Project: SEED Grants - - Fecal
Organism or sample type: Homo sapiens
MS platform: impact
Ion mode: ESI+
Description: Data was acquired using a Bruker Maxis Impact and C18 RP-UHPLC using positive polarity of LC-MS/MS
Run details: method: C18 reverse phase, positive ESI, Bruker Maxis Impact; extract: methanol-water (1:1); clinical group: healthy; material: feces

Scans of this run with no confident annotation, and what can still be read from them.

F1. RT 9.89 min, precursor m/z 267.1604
249.150: 25 <C15H21O3+>, 250.152: 3, 265.144: 12, 267.160: 100 <precursor>
Call: C15H23O4+; most likely C15H22O4 as [M+H]+. No structure assigned.

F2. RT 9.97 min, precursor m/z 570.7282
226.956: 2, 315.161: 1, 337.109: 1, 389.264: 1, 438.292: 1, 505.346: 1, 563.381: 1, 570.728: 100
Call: Likely inorganic or metal-containing ion. A better scan would help confirm this.

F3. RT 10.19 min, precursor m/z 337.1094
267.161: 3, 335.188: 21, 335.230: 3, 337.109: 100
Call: Tentative composition C18H18NaO5+. Another ion of the same compound would help confirm this.

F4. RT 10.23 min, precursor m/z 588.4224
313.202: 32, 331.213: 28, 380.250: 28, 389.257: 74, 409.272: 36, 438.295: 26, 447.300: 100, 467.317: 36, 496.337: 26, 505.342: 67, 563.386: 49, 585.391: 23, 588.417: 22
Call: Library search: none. Tentative formulas, best first: C30H58N3O8+ (score 0.09, explains 85%).

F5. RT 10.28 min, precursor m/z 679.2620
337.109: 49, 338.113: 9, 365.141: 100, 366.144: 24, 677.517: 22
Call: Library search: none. Tentative formulas, best first: C33H43O15+ (score 0.35, explains 69%).

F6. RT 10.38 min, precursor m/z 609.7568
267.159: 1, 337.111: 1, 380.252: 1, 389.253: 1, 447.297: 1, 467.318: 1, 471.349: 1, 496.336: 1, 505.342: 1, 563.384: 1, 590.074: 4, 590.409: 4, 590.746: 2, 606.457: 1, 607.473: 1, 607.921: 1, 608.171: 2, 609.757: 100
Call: Likely inorganic or metal-containing ion. A better scan would help confirm this.

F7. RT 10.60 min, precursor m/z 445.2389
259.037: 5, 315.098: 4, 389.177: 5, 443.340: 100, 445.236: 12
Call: Tentative composition C20H39NaO7P+. Much of the strong signal is not assigned to this ion.

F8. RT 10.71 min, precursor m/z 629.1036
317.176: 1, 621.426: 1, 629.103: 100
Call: Likely inorganic or metal-containing ion. A better scan would help confirm this.
